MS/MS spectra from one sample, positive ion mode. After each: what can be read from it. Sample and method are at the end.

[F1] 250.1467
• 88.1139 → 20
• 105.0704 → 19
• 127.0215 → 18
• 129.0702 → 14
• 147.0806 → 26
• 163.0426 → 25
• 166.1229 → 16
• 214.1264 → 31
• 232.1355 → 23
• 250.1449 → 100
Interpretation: Losses from the precursor: H2O to 232.1355, 2 H2O to 214.1264. Ranked ion formulas (unconfirmed): C11H24NO3S+ 0.60. If right, neutral C11H23NO3S, [M+H]+. Assuming C11H24NO3S+: fragments: 214.1264 C11H20NOS+, 166.1229 C10H16NO+, 163.0426 C6H11O3S+, 129.0702 C10H9+, 127.0215 C6H7OS+, 105.0704 C8H9+. Eluted at 173 s.

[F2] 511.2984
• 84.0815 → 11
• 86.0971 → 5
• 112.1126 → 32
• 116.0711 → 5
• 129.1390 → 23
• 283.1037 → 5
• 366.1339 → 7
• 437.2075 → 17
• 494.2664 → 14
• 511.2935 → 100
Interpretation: Low-mass fragments fit 129.1390 C7H17N2+, 116.0711 C5H10NO2+, 112.1126 C7H14N+, 86.0971 C5H12N+, 84.0815 C5H10N+. Eluted at 175 s.

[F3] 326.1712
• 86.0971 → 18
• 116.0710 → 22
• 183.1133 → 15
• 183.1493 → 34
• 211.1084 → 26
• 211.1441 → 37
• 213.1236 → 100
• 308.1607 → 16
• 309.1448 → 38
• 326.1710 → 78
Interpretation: [M+H]+ of C15H23N3O5; a weak lead is O=C(O)C1CCCN1C(=O)C1CCCN1C(=O)C1CC(O)CN1 or something close to it. Eluted at 155 s.
Possible structures for C15H23N3O5 [M+H]+ (probability): 0.56 O=C(O)C1CCCN1C(=O)C1CCCN1C(=O)C1CC(O)CN1; 0.44 something else
Annotated peaks: 86.0971 C5H12N+; 116.0710 C5H10NO2+; 183.1133 C9H15N2O2+; 183.1493 C10H19N2O+; 211.1084 C10H15N2O3+; 211.1441 C11H19N2O2+; 213.1236 C10H17N2O3+; 308.1607 C15H22N3O4+; 309.1448 C15H21N2O5+; 326.1710 C15H24N3O5+ precursor

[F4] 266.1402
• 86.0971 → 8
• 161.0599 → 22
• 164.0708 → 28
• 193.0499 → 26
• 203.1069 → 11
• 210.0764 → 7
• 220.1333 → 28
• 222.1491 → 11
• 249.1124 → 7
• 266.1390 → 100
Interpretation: Best ion formula, uncertain: C14H20NO4+. Eluted at 163 s.
Annotated peaks: 86.0971 C5H12N+; 161.0599 C10H9O2+; 164.0708 C9H10NO2+; 193.0499 C10H9O4+; 203.1069 C13H15O2+; 210.0764 C10H12NO4+; 220.1333 C13H18NO2+; 222.1491 C13H20NO2+; 249.1124 C14H17O4+; 266.1390 C14H20NO4+ precursor

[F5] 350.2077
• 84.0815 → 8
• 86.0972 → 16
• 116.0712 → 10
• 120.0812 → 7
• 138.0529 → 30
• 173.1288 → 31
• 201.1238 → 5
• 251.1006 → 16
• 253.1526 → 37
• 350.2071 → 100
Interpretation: Low-mass fragments fit 120.0812 C8H10N+, 116.0712 C5H10NO2+, 86.0972 C5H12N+, 84.0815 C5H10N+. Eluted at 174 s.

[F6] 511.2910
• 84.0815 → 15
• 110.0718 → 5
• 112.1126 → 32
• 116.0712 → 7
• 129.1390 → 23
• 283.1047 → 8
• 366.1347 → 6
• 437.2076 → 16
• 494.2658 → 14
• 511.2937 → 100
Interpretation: Losses from the precursor: NH3 to 494.2658. Low-mass fragments fit 129.1390 C7H17N2+, 116.0712 C5H10NO2+, 112.1126 C7H14N+, 84.0815 C5H10N+. Ranked ion formulas (unconfirmed): C28H39N4O5+ 0.33. Eluted at 171 s.

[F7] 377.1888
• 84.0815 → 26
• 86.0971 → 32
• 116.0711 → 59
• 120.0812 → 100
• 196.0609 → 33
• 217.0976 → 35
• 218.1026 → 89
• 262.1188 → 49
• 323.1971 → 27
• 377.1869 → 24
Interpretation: Low-mass fragments fit 120.0812 C8H10N+, 116.0711 C5H10NO2+, 86.0971 C5H12N+, 84.0815 C5H10N+. Eluted at 166 s.

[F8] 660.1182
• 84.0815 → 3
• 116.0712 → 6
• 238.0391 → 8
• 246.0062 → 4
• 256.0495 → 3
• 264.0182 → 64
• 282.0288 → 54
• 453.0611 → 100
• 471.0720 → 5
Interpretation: Low-mass fragments fit 116.0712 C5H10NO2+. Ranked ion formulas (unconfirmed): C25H30N3O14S2+ 0.26. Eluted at 172 s.

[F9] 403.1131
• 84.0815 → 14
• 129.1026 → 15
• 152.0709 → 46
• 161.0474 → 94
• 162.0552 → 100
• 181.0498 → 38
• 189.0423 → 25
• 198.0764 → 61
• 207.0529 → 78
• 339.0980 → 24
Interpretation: Losses from the precursor: CH2O2 + H2O to 339.0980. Ranked ion formulas (unconfirmed): C19H19N2O8+ 0.87; C13H20N6O7P+ 0.10. If right, neutral C19H18N2O8, [M+H]+. Assuming C19H19N2O8+: main product ions: 339.0980 C18H15N2O5+, 198.0764 C9H12NO4+, 181.0498 C9H9O4+, 162.0552 C9H8NO2+, 152.0709 C8H10NO2+, 84.0815 C5H10N+. Eluted at 172 s.

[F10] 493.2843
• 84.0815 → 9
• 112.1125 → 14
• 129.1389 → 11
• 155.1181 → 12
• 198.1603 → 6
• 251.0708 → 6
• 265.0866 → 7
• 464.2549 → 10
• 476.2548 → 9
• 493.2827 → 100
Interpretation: [M+H]+ of C28H36N4O4; a weak lead is O=C1C2c3cc(ccc3OC2c2ccc(O)cc2)C2CC(O)=NCCCN1CCCCNCCCN2 or something close to it. A better scan would help confirm this. Eluted at 155 s.
Possible structures for C28H36N4O4 [M+H]+ (probability): 0.34 O=C1C2c3cc(ccc3OC2c2ccc(O)cc2)C2CC(O)=NCCCN1CCCCNCCCN2; 0.10 O=C1CC2NCCCNCCCCN(CCCN1)C(=O)C1c3c(cccc32)OC1c1ccc(O)cc1; 0.05 O=C1CC2NCCCNCCCCN(CCCN1)C(=O)C=Cc1ccc(O)c(c1)Oc1ccc2cc1; 0.51 something else
Annotated peaks: 84.0815 C5H10N+; 112.1125 C7H14N+; 129.1389 C7H17N2+; 155.1181 C8H15N2O+; 198.1603 C10H20N3O+; 251.0708 C16H11O3+; 265.0866 C17H13O3+; 464.2549 C27H34N3O4+; 476.2548 C28H34N3O4+; 493.2827 C28H37N4O4+ precursor

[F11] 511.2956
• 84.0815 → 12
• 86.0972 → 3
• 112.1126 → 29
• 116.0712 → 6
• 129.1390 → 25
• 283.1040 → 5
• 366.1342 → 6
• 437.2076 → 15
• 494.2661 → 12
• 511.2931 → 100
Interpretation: Low-mass fragments fit 129.1390 C7H17N2+, 116.0712 C5H10NO2+, 112.1126 C7H14N+, 86.0972 C5H12N+, 84.0815 C5H10N+. Eluted at 173 s.

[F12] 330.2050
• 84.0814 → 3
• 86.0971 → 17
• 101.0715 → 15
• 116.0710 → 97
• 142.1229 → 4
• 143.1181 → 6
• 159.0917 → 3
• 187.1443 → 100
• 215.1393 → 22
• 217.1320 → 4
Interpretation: Likely formula C15H27N3O5 ([M+H]+, ion C15H28N3O5+). Eluted at 162 s.
Possible structures for C15H27N3O5 [M+H]+ (probability): 0.17 Thr-Ile-Pro, CCC(C)C(NC(=O)C(N)C(C)O)C(=O)N1CCCC1C(=O)O; 0.09 Thr-Leu-Pro, CC(C)CC(NC(=O)C(N)C(C)O)C(=O)N1CCCC1C(=O)O; 0.74 something else
Annotated peaks: 86.0971 C5H12N+; 101.0715 C4H9N2O+; 116.0710 C5H10NO2+; 143.1181 C7H15N2O+; 187.1443 C9H19N2O2+; 215.1393 C10H19N2O3+

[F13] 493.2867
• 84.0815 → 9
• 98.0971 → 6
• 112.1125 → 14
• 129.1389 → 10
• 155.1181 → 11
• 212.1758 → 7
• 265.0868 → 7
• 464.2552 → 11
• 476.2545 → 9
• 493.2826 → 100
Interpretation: Low-mass fragments fit 129.1389 C7H17N2+, 112.1125 C7H14N+, 98.0971 C6H12N+, 84.0815 C5H10N+. Eluted at 156 s.

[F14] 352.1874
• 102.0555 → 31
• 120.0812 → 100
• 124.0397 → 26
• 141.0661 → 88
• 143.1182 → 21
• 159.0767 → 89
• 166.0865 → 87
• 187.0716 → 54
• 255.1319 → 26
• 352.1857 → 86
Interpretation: Best ion formula, uncertain: C17H26N3O5+. A better scan would help confirm this. Eluted at 156 s.
Possible structures for C17H25N3O5 [M+H]+ (probability): 0.20 Gly-Leu-Tyr, CC(C)CC(NC(=O)CN)C(=O)NC(Cc1ccc(O)cc1)C(=O)O; 0.06 Gly-Ile-Tyr, CCC(C)C(NC(=O)CN)C(=O)NC(Cc1ccc(O)cc1)C(=O)O; 0.04 Ala-Val-Tyr, CC(N)C(=O)NC(C(=O)NC(Cc1ccc(O)cc1)C(=O)O)C(C)C; 0.03 Ile-Gly-Tyr, CCC(C)C(N)C(=O)NCC(=O)NC(Cc1ccc(O)cc1)C(=O)O; 0.03 Leu-Gly-Tyr, CC(C)CC(N)C(=O)NCC(=O)NC(Cc1ccc(O)cc1)C(=O)O; 0.64 something else
Annotated peaks: 102.0555 C4H8NO2+; 120.0812 C8H10N+; 124.0397 C6H6NO2+; 141.0661 C6H9N2O2+; 143.1182 C7H15N2O+; 159.0767 C6H11N2O3+; 166.0865 C9H12NO2+; 187.0716 C7H11N2O4+; 352.1857 C17H26N3O5+ precursor

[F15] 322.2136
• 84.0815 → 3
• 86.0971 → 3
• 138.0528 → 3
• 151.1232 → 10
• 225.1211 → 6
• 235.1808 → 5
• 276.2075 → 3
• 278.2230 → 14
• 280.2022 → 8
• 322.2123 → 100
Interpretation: Best ion formula, uncertain: C17H28N3O3+. A better scan would help confirm this. Eluted at 159 s.
Possible structures for C17H27N3O3 [M+H]+ (probability): 0.10 CC(=O)NC(CCCCNCCCCc1cccnc1)C(=O)O (in silico); 0.90 something else
Annotated peaks: 84.0815 C5H10N+; 86.0971 C5H12N+; 151.1232 C9H15N2+; 235.1808 C14H23N2O+; 276.2075 C16H26N3O+; 278.2230 C16H28N3O+; 280.2022 C15H26N3O2+; 322.2123 C17H28N3O3+ precursor

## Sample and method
Sample origin: Mus musculus
Instrument: Q Exactive
Preparation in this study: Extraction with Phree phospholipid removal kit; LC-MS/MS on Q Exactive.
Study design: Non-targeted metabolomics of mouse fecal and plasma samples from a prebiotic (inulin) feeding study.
Material: feces
Treatment: inulin prebiotic
Extract: Phree phospholipid removal kit
Project: Plasma and Fecal Samples
